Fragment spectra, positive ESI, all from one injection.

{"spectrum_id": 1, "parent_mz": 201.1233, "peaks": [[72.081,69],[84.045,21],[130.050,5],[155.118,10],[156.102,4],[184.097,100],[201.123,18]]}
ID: Likely formula C9H16N2O3 ([M+H]+, ion C9H17N2O3+). Class: Carboxylic acids and derivatives. tR 148 s.
Chance of each structure for C9H16N2O3 [M+H]+: 0.19 2-amino-5-oxo-5-pyrrolidin-1-ylpentanoic acid, NC(CCC(=O)N1CCCC1)C(=O)O (in silico); 0.81 other
Assigned peaks: 72.081 C4H10N+ (C5H7NO3 lost); 84.045 C4H6NO+ (C5H11NO2 lost); 130.050 C5H8NO3+ (C4H9N lost); 155.118 C8H15N2O+ (CH2O2 lost); 156.102 C8H14NO2+ (CH3NO lost); 184.097 C9H14NO3+ (NH3 lost); 201.123 C9H17N2O3+ (precursor)

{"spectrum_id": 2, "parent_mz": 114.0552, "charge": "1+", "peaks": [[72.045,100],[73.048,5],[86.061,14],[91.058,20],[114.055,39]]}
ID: Likely formula C5H7NO2 ([M+H]+, ion C5H8NO2+). tR 155 s.
Assigned peaks: 72.045 C3H6NO+ (C2H2O lost); 86.061 C4H8NO+ (CO lost); 114.055 C5H8NO2+ (precursor)

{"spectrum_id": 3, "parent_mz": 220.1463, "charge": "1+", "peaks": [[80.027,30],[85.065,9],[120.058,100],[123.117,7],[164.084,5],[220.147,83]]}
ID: Likely formula C11H22ClNO ([M+H]+, ion C11H23ClNO+). Class: Piperidines. tR 170 s.
Chance of each structure for C11H22ClNO [M+H]+: 0.18 CC1(C)CC(O)CC(C)(C)N1CCCl (in silico); 0.82 other
Assigned peaks: 80.027 C2H7ClN+ (C9H16O lost); 85.065 C5H9O+ (C6H14ClN lost); 120.058 C5H11ClN+ (C6H12O lost); 123.117 C9H15+ (C2H8ClNO lost); 164.084 C7H15ClNO+ (C4H8 lost); 220.147 C11H23ClNO+ (precursor)

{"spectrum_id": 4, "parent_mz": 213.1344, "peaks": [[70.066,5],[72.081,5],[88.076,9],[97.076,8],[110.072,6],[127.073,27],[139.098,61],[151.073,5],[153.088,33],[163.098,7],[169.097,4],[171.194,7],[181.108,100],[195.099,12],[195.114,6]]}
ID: Tentative composition C9H17N4O2+. Another ion of the same compound would help confirm this. tR 146 s.
Assigned peaks: 70.066 C4H8N+ (C5H9N3O2 lost); 72.081 C4H10N+ (C5H7N3O2 lost); 88.076 C4H10NO+ (C5H7N3O lost); 97.076 C5H9N2+ (C4H8N2O2 lost); 110.072 C5H8N3+ (C4H9NO2 lost); 139.098 C6H11N4+ (C3H6O2 lost); 163.098 C8H11N4+ (CH6O2 lost); 169.097 C8H13N2O2+ (CH4N2 lost); 181.108 C8H13N4O+ (CH4O lost)

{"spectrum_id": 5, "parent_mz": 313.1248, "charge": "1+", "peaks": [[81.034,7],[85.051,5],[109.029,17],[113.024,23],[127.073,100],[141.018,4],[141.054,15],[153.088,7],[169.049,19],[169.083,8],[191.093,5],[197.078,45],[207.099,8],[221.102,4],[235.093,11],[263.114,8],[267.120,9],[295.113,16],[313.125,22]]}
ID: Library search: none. Tentative formulas, best first: C13H22NaO7+ 0.34. Fragments with one fitting formula: 113.024 C5H5O3+, 109.029 C6H5O2+. tR 149 s.

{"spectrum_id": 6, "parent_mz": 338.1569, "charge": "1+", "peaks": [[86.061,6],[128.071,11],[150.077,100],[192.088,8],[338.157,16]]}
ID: Likely formula C13H19N7O4 ([M+H]+, ion C13H20N7O4+). Class: Purine nucleosides. tR 163 s.
Assigned peaks: 86.061 C4H8NO+; 128.071 C6H10NO2+; 150.077 C6H8N5+ (C7H12N2O4 lost); 192.088 C8H10N5O+ (C5H10N2O3 lost); 338.157 C13H20N7O4+ (precursor)

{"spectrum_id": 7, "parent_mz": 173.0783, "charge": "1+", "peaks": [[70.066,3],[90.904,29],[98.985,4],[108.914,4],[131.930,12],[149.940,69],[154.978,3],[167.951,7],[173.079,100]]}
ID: Tentative composition C6H14NaO4+. Some main peaks are unassigned, so the spectrum may be mixed. tR 165 s.

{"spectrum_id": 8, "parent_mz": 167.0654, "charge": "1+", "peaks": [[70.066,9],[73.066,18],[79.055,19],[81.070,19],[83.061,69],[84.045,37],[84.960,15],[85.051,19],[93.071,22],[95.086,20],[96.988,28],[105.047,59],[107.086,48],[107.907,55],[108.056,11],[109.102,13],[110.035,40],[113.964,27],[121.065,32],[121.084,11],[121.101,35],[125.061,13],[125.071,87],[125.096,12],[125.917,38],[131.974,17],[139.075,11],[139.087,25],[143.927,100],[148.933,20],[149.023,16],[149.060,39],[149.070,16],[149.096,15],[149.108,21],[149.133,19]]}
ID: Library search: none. Formula: undetermined. Fragments with one fitting formula: 107.086 C8H11+, 93.071 C7H9+, 81.070 C6H9+, 79.055 C6H7+. tR 156 s.

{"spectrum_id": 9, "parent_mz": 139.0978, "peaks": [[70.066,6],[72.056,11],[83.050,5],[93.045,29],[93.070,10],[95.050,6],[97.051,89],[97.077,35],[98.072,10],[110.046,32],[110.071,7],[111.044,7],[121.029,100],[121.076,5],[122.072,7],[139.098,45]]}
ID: Likely formula C6H10N4 ([M+H]+, ion C6H11N4+). tR 146 s.
Assigned peaks: 70.066 C4H8N+ (C2H3N3 lost); 93.045 C5H5N2+ (CH6N2 lost); 97.077 C5H9N2+ (CH2N2 lost); 98.072 C4H8N3+ (C2H3N lost); 110.071 C5H8N3+ (CH3N lost); 122.072 C6H8N3+ (NH3 lost); 139.098 C6H11N4+ (precursor)

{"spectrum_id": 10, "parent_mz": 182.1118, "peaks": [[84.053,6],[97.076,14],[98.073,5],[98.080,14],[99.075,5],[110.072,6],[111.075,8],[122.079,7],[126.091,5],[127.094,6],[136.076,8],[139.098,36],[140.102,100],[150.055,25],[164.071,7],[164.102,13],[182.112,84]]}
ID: Composition C8H13N4O+; not identified further. What was isolated is the M+1 isotope of that ion. tR 149 s.

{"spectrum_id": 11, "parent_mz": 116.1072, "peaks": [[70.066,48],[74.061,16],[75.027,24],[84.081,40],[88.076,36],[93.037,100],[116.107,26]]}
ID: Tentative composition C6H14NO+. tR 157 s.
Assigned peaks: 70.066 C4H8N+ (C2H6O lost); 74.061 C3H8NO+ (C3H6 lost); 84.081 C5H10N+ (CH4O lost); 88.076 C4H10NO+ (C2H4 lost); 116.107 C6H14NO+ (precursor)

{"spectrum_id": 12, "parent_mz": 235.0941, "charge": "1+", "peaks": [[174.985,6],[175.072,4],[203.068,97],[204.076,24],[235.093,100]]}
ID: Tentative composition C11H16NaO4+. tR 172 s.
Assigned peaks: 175.072 C9H12NaO2+ (C2H4O2 lost); 203.068 C10H12NaO3+ (CH4O lost); 204.076 C10H13NaO3+•; 235.093 C11H16NaO4+ (precursor)

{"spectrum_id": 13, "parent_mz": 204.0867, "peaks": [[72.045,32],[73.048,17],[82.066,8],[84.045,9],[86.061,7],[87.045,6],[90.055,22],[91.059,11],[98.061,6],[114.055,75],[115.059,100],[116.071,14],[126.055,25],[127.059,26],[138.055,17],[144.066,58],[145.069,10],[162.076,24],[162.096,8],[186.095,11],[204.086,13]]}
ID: Composition C8H14NO5+; not identified further. tR 152 s.
Assigned peaks: 72.045 C3H6NO+ (C5H8O4 lost); 82.066 C5H8N+ (C3H6O5 lost); 84.045 C4H6NO+ (C4H8O4 lost); 86.061 C4H8NO+ (C4H6O4 lost); 87.045 C4H7O2+ (C4H7NO3 lost); 90.055 C3H8NO2+ (C5H6O3 lost); 98.061 C5H8NO+ (C3H6O4 lost); 114.055 C5H8NO2+ (C3H6O3 lost); 116.071 C5H10NO2+ (C3H4O3 lost); 126.055 C6H8NO2+ (C2H6O3 lost); 138.055 C7H8NO2+ (CH6O3 lost); 144.066 C6H10NO3+ (C2H4O2 lost); 162.076 C6H12NO4+ (C2H2O lost); 204.086 C8H14NO5+ (precursor)

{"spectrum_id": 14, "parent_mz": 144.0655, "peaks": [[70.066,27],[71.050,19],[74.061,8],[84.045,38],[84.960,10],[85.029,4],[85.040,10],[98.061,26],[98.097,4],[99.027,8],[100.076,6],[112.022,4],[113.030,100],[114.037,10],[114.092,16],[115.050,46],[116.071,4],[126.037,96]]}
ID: Tentative composition C6H10NO3+. May be an in-source fragment. tR 145 s.

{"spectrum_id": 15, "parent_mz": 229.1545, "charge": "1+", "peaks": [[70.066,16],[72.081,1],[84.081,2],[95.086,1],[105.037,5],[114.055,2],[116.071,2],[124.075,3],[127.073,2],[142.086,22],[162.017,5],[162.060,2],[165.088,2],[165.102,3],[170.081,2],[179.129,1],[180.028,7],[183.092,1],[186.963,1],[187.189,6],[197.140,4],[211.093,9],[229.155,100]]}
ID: Tentative composition C11H21N2O3+. tR 152 s.
Assigned peaks: 70.066 C4H8N+ (C7H13NO3 lost); 72.081 C4H10N+ (C7H11NO3 lost); 84.081 C5H10N+ (C6H11NO3 lost); 95.086 C7H11+ (C4H10N2O3 lost); 114.055 C5H8NO2+ (C6H13NO lost); 116.071 C5H10NO2+ (C6H11NO lost); 124.075 C7H10NO+ (C4H11NO2 lost); 142.086 C7H12NO2+ (C4H9NO lost); 165.102 C9H13N2O+ (C2H8O2 lost); 170.081 C8H12NO3+ (C3H9N lost); 229.155 C11H21N2O3+ (precursor)

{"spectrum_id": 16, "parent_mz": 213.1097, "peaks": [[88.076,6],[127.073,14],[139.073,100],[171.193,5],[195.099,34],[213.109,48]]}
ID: Likely formula C7H12N6O2 ([M+H]+, ion C7H13N6O2+). tR 166 s.
Assigned peaks: 88.076 C4H10NO+ (C3H3N5O lost); 195.099 C7H11N6O+ (H2O lost); 213.109 C7H13N6O2+ (precursor)

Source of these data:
Organism listed for the study: Streptomyces
Mass spectrometer: Q Exactive
Study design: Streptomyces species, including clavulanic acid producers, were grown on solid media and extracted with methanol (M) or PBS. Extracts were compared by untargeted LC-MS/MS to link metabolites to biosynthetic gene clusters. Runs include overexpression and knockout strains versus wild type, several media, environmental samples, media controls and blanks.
Extract: methanol
Project: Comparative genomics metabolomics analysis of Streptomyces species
